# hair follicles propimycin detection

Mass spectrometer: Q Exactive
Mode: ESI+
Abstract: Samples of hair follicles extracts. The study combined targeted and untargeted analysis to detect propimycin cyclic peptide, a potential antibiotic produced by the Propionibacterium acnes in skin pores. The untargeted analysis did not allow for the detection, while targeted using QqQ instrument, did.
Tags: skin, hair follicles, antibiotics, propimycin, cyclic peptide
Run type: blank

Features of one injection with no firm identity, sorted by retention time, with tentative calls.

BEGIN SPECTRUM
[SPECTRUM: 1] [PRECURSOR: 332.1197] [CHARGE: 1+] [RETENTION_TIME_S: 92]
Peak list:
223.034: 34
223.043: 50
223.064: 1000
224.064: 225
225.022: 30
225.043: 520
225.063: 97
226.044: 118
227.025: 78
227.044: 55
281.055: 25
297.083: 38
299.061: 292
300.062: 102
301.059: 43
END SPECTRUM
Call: Reads as siloxane background ion. Confidence 0.95.

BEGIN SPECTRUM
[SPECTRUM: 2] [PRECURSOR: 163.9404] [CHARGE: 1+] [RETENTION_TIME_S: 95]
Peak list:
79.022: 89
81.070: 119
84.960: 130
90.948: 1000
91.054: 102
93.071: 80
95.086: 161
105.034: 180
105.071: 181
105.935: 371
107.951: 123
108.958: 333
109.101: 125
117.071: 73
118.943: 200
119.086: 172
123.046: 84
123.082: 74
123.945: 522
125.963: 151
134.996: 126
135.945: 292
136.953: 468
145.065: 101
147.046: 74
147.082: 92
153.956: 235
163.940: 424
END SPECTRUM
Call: Reads as iron adduct ion (FeC2H4O5+). Confidence 0.95.

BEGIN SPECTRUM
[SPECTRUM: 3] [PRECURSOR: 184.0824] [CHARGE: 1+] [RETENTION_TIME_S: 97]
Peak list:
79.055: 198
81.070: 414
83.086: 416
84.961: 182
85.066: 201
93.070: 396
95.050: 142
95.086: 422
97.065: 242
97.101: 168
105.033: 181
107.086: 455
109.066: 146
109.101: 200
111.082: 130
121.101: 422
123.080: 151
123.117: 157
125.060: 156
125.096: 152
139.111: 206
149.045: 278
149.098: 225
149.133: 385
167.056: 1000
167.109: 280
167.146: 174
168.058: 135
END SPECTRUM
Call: Mass differences fit NH3 to 167.056, H2O + NH3 to 149.045.

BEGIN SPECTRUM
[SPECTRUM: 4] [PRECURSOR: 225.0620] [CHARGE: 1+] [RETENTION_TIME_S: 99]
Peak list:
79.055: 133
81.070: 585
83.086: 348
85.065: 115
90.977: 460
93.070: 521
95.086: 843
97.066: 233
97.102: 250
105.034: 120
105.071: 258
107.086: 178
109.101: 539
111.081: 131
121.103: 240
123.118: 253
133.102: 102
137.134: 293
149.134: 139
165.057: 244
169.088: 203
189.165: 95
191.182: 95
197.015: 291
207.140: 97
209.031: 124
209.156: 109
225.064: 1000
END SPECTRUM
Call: Small ions: 79.055 C6H7+. Ranked ion formulas (unconfirmed): C8H17O3S2+, score 0.23.

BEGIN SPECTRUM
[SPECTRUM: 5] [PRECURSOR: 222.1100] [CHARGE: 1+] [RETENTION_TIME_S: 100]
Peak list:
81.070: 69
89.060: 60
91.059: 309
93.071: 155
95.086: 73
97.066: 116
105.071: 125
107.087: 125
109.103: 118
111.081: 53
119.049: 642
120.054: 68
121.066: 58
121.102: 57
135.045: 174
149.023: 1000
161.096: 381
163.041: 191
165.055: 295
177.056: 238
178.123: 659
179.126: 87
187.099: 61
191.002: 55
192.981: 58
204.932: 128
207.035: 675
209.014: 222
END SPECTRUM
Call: Small ions: 121.102 C9H13+, 109.103 C8H13+, 107.087 C8H11+, 93.071 C7H9+, 89.060 C4H9O2+, 81.070 C6H9+.

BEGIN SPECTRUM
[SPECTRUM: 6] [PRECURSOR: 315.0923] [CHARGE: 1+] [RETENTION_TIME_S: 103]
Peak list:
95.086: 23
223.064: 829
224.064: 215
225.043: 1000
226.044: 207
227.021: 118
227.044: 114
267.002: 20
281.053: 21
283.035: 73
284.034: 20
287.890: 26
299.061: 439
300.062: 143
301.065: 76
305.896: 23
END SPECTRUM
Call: Reads as siloxane background ion. Confidence 0.95.

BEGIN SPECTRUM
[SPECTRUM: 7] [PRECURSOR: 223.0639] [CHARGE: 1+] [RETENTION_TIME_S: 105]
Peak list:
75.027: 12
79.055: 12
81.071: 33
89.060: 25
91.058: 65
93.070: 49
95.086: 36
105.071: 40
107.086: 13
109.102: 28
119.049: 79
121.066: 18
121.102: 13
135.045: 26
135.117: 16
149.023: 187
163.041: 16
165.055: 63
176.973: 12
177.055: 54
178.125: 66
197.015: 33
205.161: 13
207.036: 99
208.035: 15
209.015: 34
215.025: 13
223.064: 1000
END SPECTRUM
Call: Small ions: 107.086 C8H11+, 95.086 C7H11+, 89.060 C4H9O2+, 81.071 C6H9+, 79.055 C6H7+.

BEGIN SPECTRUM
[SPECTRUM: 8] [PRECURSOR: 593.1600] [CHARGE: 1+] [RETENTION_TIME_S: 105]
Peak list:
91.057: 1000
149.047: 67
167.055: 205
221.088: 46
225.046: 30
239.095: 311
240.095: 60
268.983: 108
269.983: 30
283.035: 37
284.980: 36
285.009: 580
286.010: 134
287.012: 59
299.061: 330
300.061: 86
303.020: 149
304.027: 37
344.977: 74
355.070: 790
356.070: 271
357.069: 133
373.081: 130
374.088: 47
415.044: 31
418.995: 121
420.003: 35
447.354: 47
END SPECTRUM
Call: Reads as siloxane background ion. Confidence 0.95.

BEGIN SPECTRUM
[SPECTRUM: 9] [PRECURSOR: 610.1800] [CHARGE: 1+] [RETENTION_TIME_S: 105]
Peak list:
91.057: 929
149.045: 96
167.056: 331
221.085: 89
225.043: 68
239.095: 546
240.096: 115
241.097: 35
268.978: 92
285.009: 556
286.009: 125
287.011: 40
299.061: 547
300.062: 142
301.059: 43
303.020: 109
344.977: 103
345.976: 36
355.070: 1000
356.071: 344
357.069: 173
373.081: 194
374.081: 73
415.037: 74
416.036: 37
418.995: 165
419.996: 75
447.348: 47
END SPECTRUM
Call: Reads as siloxane background ion. Confidence 0.95.

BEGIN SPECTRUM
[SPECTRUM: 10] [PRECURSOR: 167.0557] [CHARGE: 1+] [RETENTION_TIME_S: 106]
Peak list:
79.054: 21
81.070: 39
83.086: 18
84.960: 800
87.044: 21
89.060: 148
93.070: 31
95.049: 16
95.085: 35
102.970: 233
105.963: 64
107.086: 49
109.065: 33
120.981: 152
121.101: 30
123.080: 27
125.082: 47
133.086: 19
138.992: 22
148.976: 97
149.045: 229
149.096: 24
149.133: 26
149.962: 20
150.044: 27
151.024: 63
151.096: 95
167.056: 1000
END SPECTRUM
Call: Mass differences fit H2O to 149.045. Small ions: 89.060 C4H9O2+. Commonly read as 89.060 (polyethylene glycol unit), though other structures fit.

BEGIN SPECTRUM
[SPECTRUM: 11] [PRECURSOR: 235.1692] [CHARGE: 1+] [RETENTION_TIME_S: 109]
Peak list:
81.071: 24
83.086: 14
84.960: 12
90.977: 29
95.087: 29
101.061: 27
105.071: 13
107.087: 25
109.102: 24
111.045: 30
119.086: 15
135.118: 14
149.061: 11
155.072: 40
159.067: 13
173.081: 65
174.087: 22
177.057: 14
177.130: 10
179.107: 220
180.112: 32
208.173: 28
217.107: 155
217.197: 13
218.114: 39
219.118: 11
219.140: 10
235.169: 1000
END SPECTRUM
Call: Ion formula C13H24NaO2+; adduct and structure open. Another ion of the same compound would help confirm this.

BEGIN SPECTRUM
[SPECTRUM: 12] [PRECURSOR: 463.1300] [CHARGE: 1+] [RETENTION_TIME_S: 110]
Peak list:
91.057: 870 = C4H11S+
164.072: 37
167.056: 558
168.058: 39
180.957: 41 = C5F3O2S+
223.067: 874
224.068: 178
225.043: 807
226.047: 194
227.026: 96
244.041: 43
263.134: 39
281.055: 80
285.013: 166
293.909: 39
297.085: 55
299.061: 1000
300.067: 262
301.062: 90
303.023: 51
355.076: 185
359.028: 704 = C17H9F2N2O3S+
360.036: 270
361.032: 166
412.140: 45
429.088: 313 = C22H16F3N2O2S+
430.095: 158
431.097: 40
END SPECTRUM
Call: Best ion formula, uncertain: C23H22F3N2O3S+. Likely class: Organooxygen compounds. Confidence 0.90.

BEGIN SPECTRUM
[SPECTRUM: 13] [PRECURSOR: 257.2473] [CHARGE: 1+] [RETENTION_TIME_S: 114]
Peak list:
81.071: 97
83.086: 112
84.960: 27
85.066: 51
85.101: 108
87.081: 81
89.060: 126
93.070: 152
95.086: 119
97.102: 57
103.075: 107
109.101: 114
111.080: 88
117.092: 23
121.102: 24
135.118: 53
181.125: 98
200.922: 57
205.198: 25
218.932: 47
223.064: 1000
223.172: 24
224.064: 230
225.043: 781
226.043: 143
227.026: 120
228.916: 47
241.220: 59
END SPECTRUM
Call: Likely formula C16H32O2 ([M+H]+, ion C16H33O2+). Some main peaks are unassigned, so the spectrum may be mixed.

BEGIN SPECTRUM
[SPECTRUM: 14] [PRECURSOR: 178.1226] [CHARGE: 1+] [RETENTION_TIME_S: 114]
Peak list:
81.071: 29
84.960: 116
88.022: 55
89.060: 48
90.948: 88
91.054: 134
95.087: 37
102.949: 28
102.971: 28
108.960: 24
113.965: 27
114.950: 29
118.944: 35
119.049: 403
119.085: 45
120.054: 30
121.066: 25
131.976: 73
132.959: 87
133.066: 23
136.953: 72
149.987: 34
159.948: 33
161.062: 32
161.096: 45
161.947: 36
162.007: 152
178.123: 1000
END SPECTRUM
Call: Best ion formula, uncertain: C11H16NO+.

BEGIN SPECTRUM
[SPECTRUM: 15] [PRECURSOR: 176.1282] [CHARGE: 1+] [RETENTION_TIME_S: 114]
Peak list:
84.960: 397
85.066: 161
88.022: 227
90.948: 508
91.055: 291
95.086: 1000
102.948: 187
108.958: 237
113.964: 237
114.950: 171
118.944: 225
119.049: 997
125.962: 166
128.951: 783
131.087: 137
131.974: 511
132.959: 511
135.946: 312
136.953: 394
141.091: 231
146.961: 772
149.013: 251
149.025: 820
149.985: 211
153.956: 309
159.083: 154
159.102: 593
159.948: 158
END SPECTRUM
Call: Likely formula C8H14O3 ([M+NH4]+, ion C8H18NO3+). Some main peaks are unassigned, so the spectrum may be mixed.
